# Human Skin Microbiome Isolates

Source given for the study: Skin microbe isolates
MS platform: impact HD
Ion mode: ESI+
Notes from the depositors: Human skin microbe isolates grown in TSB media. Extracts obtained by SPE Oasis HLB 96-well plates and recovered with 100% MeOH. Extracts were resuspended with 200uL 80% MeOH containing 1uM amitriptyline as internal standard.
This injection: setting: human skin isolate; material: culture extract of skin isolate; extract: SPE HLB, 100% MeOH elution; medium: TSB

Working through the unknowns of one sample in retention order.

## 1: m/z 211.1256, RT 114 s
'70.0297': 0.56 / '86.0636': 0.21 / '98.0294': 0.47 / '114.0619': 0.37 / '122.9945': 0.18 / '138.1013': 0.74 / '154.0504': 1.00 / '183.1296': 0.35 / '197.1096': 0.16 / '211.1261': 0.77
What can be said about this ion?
Mass differences fit CO to 183.1296. Formula: undetermined. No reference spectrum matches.

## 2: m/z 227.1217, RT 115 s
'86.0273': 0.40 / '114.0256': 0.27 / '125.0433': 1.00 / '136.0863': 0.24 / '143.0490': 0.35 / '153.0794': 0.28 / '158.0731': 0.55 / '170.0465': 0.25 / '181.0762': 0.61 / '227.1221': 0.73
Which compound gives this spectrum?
Formula: undetermined. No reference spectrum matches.

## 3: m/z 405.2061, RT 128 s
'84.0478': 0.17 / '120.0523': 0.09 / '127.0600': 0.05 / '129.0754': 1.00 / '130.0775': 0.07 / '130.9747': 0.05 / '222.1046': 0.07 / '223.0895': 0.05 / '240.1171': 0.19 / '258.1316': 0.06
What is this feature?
Probably not a sample metabolite as such: magnesium adduct ion, MgC14H34N2O8Na+. (p = 0.58)

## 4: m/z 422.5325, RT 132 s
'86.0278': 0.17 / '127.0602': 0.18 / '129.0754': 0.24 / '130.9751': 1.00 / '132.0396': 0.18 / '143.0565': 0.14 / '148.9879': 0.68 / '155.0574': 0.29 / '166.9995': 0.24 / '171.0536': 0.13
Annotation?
Likely inorganic or metal-containing ion. A better scan would help confirm this. (p = 0.78)

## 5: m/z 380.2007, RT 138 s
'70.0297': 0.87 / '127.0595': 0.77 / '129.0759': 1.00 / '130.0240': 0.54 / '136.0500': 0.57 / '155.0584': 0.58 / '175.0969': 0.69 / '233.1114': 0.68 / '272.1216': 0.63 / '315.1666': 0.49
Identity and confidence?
Low-mass fragments fit 136.0500 C6H6N3O+. Formula: undetermined. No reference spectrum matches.

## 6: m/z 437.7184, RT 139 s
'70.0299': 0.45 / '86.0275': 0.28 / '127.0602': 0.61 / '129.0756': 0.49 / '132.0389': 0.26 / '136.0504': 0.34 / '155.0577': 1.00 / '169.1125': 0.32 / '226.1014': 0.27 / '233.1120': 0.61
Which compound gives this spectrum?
Formula: undetermined. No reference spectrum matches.

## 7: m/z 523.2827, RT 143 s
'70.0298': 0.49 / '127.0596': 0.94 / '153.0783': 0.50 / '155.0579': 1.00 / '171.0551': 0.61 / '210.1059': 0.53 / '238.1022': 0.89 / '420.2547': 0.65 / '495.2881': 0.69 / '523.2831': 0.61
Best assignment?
Mass differences fit CO to 495.2881. Formula: undetermined. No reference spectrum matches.

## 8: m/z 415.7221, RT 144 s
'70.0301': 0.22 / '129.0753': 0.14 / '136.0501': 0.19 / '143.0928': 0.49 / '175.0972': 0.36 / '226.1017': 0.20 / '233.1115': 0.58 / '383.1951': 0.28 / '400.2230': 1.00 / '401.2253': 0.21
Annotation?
Low-mass fragments fit 143.0928 C5H11N4O+, 136.0501 C6H6N3O+. Formula: undetermined. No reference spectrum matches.

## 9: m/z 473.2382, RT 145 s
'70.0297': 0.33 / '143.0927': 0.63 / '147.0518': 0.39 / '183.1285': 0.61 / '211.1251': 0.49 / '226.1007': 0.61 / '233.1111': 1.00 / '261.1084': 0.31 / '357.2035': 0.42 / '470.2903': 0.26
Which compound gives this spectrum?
Low-mass fragments fit 143.0927 C5H11N4O+. Formula: undetermined. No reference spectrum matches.

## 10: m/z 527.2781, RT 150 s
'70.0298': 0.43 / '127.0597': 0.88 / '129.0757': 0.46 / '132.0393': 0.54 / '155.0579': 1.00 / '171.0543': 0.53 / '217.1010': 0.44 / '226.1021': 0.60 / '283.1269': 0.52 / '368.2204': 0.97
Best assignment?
Formula: undetermined. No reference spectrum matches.

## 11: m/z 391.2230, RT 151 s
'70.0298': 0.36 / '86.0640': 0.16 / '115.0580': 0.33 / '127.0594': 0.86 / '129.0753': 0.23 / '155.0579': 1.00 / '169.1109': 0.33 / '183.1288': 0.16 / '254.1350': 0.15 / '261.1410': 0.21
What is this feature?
Formula: undetermined. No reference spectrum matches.

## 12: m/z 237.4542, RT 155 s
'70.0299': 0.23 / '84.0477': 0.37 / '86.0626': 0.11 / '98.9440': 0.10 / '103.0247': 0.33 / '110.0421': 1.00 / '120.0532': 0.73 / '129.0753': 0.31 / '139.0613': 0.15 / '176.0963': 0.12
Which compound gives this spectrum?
Formula: undetermined. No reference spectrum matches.

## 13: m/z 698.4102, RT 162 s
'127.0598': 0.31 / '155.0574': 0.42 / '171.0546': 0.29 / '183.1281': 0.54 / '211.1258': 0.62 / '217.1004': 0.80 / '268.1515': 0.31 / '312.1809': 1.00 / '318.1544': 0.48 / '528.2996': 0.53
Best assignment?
Formula: undetermined. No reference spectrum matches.

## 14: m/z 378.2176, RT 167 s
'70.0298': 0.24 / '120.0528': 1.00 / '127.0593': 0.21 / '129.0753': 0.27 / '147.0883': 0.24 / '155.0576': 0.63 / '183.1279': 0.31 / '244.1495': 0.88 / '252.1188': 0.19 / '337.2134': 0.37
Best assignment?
Formula: undetermined. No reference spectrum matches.

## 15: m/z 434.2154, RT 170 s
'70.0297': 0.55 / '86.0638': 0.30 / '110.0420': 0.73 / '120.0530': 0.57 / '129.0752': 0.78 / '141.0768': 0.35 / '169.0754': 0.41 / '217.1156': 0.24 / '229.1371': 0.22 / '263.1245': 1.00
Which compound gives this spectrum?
Low-mass fragments fit 141.0768 C5H9N4O+. Formula: undetermined. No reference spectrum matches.

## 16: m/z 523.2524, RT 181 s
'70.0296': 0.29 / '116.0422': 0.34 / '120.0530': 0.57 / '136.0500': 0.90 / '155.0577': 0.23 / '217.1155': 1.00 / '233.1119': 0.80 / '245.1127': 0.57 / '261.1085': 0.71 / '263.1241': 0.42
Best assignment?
Low-mass fragments fit 136.0500 C6H6N3O+. Formula: undetermined. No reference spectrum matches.

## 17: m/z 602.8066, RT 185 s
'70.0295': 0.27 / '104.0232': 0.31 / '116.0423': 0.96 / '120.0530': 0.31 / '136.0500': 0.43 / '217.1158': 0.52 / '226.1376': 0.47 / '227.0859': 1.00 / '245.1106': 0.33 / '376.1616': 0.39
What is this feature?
Low-mass fragments fit 136.0500 C6H6N3O+. Formula: undetermined. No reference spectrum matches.

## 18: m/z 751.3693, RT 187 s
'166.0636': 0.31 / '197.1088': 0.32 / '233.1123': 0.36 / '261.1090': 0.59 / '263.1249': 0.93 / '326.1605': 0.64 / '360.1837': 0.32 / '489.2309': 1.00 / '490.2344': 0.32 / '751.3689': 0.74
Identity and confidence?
Ion formula probably C38H51N6O10+. The call may need more than this one scan. (p = 0.59).
Structure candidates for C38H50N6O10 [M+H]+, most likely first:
  CC(C)C(NC(=O)C1CCCN1C(=O)C(N)Cc1ccc(O)cc1)C(=O)NC(CCC(=O)O)C(=O)N1CCCC1C(=O)NC(Cc1ccccc1)C(=O)O 0.42
  something else 0.58
Peaks:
  751.3689 precursor
  489.2309 C19H33N6O9+
  360.1837 C23H24N2O2+•
  263.1249 C11H15N6O2+
  233.1123 C9H17N2O5+

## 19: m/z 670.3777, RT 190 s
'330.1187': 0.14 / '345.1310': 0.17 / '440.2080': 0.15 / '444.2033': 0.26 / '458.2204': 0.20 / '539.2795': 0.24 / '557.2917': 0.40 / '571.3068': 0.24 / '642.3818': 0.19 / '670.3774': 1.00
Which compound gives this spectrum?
Mass differences fit CO to 642.3818. Formula: undetermined. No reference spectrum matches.

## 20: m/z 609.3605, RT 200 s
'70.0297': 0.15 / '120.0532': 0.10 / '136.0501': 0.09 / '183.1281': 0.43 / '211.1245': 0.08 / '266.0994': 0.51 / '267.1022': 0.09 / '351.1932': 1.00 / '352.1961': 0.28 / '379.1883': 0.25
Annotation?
Low-mass fragments fit 136.0501 C6H6N3O+. Formula: undetermined. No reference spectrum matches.

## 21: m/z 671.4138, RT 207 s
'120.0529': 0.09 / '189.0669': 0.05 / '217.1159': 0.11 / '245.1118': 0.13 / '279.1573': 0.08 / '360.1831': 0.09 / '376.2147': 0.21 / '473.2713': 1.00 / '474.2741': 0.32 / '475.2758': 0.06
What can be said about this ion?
Ion formula probably C35H55N6O7+. The call may need more than this one scan. (p = 0.60).
Peaks:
  473.2713 C20H37N6O7+
  376.2147 C24H28N2O2+•
  279.1573 C12H19N6O2+
  245.1118 C8H15N5O4+•

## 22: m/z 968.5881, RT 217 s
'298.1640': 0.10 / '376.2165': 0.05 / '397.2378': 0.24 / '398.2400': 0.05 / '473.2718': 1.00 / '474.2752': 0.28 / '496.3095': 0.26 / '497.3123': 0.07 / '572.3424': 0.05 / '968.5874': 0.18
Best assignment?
Ion C49H78N9O11+, likely [M+H]+ of C49H77N9O11; structure open. Class: Polypeptides. (p = 0.90).
Structure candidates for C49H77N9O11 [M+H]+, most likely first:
  CC(C)CC(NC(=O)C(Cc1ccccc1)NC(=O)C1CCCN1C(=O)C1CCCN1C(=O)C(NC(=O)C(NC(=O)C(NC(=O)C1CCCN1C(=O)C(N)C(C)O)C(C)C)C(C)C)C(C)C)C(=O)O 0.38
  something else 0.62
Peaks:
  968.5874 precursor
  496.3095 C19H42N7O8+
  298.1640 C15H24NO5+

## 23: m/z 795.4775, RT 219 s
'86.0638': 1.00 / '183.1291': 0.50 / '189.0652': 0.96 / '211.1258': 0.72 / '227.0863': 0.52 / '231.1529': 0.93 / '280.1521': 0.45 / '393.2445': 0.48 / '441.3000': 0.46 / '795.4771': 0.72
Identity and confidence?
Formula: undetermined. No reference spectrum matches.

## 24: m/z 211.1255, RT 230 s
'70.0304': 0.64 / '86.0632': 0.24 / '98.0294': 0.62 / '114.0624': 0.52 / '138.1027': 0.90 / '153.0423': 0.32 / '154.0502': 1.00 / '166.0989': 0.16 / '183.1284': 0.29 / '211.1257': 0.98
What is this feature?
Formula: undetermined. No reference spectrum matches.

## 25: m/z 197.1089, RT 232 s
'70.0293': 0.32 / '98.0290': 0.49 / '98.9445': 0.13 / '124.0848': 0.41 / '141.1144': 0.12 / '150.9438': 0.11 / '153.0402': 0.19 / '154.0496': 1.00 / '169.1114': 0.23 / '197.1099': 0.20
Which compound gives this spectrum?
Formula: undetermined. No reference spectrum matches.

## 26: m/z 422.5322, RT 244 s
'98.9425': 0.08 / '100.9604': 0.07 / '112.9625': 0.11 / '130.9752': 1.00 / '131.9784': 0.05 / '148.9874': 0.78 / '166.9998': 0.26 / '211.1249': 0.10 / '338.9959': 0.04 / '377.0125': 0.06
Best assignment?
Likely inorganic or metal-containing ion. (p = 0.80)

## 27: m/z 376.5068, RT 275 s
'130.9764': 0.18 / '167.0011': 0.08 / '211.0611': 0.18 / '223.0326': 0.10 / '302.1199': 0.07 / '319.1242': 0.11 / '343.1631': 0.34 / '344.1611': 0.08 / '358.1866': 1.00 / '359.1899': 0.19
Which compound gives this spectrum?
Likely inorganic or metal-containing ion. A better scan would help confirm this. (p = 0.75)

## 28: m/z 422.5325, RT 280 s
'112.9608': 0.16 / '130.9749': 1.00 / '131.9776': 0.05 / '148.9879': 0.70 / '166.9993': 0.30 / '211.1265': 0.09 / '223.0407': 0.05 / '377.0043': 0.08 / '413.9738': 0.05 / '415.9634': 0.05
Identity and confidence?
Likely inorganic or metal-containing ion. (p = 0.80)

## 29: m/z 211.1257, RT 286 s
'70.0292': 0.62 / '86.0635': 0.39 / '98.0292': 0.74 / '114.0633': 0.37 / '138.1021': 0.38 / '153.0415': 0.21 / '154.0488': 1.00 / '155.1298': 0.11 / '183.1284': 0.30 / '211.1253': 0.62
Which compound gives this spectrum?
Formula: undetermined. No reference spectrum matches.

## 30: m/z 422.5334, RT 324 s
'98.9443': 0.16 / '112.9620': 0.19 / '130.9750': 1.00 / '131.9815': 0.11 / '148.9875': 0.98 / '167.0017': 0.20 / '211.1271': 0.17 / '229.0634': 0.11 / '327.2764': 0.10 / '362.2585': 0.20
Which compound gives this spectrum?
Likely inorganic or metal-containing ion. A better scan would help confirm this. (p = 0.76)
